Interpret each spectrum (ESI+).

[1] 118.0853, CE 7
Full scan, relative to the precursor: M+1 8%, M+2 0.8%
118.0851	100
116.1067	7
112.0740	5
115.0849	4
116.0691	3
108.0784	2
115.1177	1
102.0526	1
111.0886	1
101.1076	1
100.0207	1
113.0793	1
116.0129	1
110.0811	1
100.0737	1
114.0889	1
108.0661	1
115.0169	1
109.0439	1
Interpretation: Ion formula C5H12NO2+; adduct and structure open. This scan alone may not settle the call. Retention 14.7 min.

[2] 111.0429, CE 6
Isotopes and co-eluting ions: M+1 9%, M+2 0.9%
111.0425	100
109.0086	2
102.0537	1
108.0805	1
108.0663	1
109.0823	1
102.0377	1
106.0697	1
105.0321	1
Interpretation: Ion formula probably C6H7O2+. Possibly formed in the source. Retention 14.7 min.

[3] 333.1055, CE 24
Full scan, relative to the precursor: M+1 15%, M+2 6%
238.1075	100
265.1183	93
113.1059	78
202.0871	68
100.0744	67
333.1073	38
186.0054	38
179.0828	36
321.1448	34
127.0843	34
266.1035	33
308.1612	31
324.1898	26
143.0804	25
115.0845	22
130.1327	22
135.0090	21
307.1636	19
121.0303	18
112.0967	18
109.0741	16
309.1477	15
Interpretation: Small ions: 143.0804 C6H11N2O2+, 130.1327 C6H16N3+, 113.1059 C6H13N2+. No confident formula. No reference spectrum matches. Retention 14.7 min.

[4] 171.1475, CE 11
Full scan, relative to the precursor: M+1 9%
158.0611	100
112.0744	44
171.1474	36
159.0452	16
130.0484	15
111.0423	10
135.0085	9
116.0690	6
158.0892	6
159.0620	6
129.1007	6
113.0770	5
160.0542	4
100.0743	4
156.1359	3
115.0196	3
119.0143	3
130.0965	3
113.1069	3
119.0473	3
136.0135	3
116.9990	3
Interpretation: Ion formula probably C9H19N2O+. This spectrum alone may not be enough to confirm it. Some main peaks are unassigned, so the spectrum may be mixed. Retention 14.7 min.

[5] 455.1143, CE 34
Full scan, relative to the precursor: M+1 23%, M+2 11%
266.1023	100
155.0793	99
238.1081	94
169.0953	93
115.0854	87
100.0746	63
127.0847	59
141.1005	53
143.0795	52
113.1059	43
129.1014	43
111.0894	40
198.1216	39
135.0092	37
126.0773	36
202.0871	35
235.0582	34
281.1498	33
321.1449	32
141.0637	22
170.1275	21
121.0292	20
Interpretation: Small ions: 143.0795 C6H11N2O2+, 141.0637 C6H9N2O2+, 129.1014 C6H13N2O+, 115.0854 C5H11N2O+, 113.1059 C6H13N2+. Ranked ion formulas (unconfirmed): C25H19N4O3S+ (92% of fragment height). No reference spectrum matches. Retention 14.7 min.

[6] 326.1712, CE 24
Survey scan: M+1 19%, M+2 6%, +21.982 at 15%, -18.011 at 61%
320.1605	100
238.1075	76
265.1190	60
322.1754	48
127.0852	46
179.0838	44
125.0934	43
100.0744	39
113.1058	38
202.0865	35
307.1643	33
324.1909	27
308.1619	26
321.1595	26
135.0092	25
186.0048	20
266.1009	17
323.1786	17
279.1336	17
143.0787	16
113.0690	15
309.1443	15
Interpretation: Losses from the precursor: NH3 to 309.1443. Small ions: 113.1058 C6H13N2+. No confident formula. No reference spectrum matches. Retention 14.7 min.

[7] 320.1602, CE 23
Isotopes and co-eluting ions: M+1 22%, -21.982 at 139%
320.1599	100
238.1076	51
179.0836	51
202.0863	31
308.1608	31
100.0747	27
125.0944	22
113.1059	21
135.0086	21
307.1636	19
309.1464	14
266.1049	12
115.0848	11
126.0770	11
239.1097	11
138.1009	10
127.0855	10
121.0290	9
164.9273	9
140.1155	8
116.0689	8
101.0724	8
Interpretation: Small ions: 138.1009 C7H12N3+, 116.0689 C5H10NO2+, 115.0848 C5H11N2O+, 113.1059 C6H13N2+. No confident formula. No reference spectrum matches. Retention 14.7 min.

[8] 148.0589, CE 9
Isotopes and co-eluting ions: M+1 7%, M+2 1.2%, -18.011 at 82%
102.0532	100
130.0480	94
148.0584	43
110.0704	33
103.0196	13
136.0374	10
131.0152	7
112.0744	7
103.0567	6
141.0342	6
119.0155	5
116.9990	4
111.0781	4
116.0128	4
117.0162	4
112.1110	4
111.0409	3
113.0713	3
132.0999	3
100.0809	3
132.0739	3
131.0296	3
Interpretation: [M+H]+ of C5H9NO4; best candidate, uncertain: glutamic acid, NC(CCC(=O)O)C(=O)O. Likely class: Carboxylic acids and derivatives. Retention 14.8 min.
Candidates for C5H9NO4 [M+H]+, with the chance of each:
- glutamic acid, NC(CCC(=O)O)C(=O)O 0.70
- not listed 0.30
Peaks:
- 148.0584: precursor
- 130.0480: C5H8NO3+
- 102.0532: C4H8NO2+

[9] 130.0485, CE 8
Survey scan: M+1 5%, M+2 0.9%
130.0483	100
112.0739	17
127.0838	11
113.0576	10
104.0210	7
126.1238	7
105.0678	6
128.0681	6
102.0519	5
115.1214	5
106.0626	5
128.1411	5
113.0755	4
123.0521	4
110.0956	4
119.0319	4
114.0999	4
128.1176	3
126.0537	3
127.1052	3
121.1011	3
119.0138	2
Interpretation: Ion formula probably C5H8NO3+. Retention 14.8 min.

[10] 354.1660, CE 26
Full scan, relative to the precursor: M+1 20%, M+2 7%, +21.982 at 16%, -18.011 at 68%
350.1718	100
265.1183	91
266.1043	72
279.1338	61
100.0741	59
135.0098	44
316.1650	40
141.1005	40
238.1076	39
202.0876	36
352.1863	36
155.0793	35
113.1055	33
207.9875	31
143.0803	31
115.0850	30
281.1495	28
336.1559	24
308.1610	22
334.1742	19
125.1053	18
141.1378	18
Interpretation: Losses from the precursor: H2O to 336.1559, CH2O2 to 308.1610, C2H5NO2 to 279.1338. Small ions: 143.0803 C6H11N2O2+, 141.1378 C8H17N2+, 125.1053 C7H13N2+, 115.0850 C5H11N2O+, 113.1055 C6H13N2+. No confident formula. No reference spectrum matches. Retention 14.8 min.

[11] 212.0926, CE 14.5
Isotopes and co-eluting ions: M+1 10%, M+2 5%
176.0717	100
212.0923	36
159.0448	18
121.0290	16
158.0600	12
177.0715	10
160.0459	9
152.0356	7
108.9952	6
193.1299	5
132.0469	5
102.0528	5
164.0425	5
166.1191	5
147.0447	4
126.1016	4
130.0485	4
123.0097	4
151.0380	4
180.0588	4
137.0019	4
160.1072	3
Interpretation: Losses from the precursor: 2 H2O to 176.0717, 3 H2O to 158.0600, C3H9NO2 to 121.0290. Ranked ion formulas (unconfirmed): C7H18NO4S+ (37% of fragment height). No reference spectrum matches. Retention 14.9 min.

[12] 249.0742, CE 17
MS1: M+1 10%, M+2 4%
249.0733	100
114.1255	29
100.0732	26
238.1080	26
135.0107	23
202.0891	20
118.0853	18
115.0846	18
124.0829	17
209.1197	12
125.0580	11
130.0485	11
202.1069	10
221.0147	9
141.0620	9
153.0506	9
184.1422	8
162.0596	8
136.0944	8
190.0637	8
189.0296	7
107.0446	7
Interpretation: Small ions: 130.0485 C5H8NO3+, 118.0853 C5H12NO2+. No confident formula. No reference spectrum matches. Retention 14.9 min.

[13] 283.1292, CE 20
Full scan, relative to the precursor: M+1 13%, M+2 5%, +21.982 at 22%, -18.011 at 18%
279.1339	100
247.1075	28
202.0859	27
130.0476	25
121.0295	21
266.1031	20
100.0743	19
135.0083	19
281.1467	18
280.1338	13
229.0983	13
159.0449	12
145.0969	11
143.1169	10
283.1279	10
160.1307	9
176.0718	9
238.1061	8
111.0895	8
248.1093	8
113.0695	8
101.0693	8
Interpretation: Reads as metal adduct ion. Retention 14.9 min.

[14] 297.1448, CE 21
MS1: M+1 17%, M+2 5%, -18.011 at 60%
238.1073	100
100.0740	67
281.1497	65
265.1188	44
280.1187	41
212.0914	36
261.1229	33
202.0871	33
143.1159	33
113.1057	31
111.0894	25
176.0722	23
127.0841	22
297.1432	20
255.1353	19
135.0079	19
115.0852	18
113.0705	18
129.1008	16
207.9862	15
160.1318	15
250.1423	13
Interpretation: Losses from the precursor: NH3 to 280.1187, CH4O to 265.1188, 2 H2O to 261.1229, C2H2O to 255.1353. Small ions: 115.0852 C5H11N2O+, 113.1057 C6H13N2+, 113.0705 C5H9N2O+. No confident formula. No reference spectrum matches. Retention 14.9 min.

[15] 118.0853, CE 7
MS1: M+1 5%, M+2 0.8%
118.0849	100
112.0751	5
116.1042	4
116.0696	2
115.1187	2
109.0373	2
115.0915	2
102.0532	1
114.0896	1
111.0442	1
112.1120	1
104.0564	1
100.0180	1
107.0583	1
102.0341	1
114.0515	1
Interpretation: Ion formula C5H12NO2+; adduct and structure open. Retention 14.9 min.

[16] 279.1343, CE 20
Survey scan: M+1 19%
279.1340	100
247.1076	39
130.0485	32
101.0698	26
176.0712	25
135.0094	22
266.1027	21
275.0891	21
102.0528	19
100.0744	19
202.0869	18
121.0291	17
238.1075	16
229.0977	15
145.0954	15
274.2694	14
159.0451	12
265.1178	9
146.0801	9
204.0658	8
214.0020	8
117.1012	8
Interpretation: Losses from the precursor: CH4O to 247.1076. Small ions: 146.0801 C6H12NO3+, 145.0954 C6H13N2O2+, 130.0485 C5H8NO3+, 117.1012 C5H13N2O+, 101.0698 C4H9N2O+. No confident formula. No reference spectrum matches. Retention 14.9 min.

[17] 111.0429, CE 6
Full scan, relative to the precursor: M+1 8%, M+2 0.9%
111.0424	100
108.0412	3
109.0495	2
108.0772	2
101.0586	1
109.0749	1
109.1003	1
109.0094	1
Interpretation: No confident formula. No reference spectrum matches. Retention 14.9 min.

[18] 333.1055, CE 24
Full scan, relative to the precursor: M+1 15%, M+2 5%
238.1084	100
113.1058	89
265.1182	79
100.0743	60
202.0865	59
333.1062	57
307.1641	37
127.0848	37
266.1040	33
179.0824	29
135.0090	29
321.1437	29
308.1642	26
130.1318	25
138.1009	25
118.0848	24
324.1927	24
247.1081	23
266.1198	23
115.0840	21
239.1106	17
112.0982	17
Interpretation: Small ions: 138.1009 C7H12N3+, 118.0848 C5H12NO2+, 113.1058 C6H13N2+. No confident formula. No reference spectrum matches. Retention 14.9 min.

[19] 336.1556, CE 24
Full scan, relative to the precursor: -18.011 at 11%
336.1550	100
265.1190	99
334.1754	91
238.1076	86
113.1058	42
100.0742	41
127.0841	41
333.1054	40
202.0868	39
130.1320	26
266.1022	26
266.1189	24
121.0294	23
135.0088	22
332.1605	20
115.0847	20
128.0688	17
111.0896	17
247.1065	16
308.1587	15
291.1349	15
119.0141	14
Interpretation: Losses from the precursor: CH3NO to 291.1349. Small ions: 130.1320 C6H16N3+, 115.0847 C5H11N2O+, 113.1058 C6H13N2+. No confident formula. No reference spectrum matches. Retention 14.9 min.

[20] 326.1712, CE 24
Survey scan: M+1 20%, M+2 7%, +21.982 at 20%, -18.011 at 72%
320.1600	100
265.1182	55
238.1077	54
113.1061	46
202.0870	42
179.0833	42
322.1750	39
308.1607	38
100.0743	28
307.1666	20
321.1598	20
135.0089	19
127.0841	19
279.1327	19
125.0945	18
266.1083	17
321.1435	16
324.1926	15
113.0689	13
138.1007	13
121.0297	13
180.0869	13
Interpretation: Losses from the precursor: H2O to 308.1607. Small ions: 138.1007 C7H12N3+, 113.1061 C6H13N2+. No confident formula. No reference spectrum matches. Retention 14.9 min.

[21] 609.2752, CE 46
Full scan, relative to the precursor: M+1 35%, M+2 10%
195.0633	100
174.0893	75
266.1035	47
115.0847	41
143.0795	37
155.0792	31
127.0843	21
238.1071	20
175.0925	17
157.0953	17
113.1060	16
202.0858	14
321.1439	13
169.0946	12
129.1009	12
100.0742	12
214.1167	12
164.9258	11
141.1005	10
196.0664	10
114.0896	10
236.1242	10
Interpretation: [M+H]+ of C33H40N2O9; best candidate, uncertain: Reserpine, COC(=O)C1C2CC3c4[nH]c5cc(OC)ccc5c4CCN3CC2CC(OC(=O)c2cc(OC)c(OC)c(OC)c2)C1OC. Retention 14.9 min.
Candidates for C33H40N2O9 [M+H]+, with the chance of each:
- Reserpine, COC(=O)C1C2CC3c4[nH]c5cc(OC)ccc5c4CCN3CC2CC(OC(=O)c2cc(OC)c(OC)c(OC)c2)C1OC 0.61
- Methoserpidine, COC(=O)C1C2CC3c4[nH]c5ccc(OC)cc5c4CCN3CC2CC(OC(=O)c2cc(OC)c(OC)c(OC)c2)C1OC 0.12
- not listed 0.27
Peaks:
- 266.1035: C16H14N2O2+•
- 238.1071: C15H14N2O+•
- 195.0633: C10H11O4+
- 174.0893: C11H12NO+
- 157.0953: C7H13N2O2+
- 143.0795: C6H11N2O2+
- 141.1005: C7H13N2O+
- 129.1009: C6H13N2O+
- 115.0847: C5H11N2O+
- 114.0896: C6H12NO+
- 113.1060: C6H13N2+
- 100.0742: C5H10NO+

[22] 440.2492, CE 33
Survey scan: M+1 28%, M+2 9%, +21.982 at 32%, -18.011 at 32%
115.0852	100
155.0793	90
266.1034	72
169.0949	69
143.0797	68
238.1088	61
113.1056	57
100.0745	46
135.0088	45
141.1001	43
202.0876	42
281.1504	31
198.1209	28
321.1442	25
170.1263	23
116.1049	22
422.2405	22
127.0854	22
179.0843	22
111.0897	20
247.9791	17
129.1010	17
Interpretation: Small ions: 143.0797 C6H11N2O2+, 115.0852 C5H11N2O+, 113.1056 C6H13N2+. No confident formula. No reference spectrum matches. Retention 15.0 min.

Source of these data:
Sample origin: Homo sapiens
Mass spectrometer: Agilent 6550 QTOF
Material: follicular fluid
Method: HILIC positive mode
Sample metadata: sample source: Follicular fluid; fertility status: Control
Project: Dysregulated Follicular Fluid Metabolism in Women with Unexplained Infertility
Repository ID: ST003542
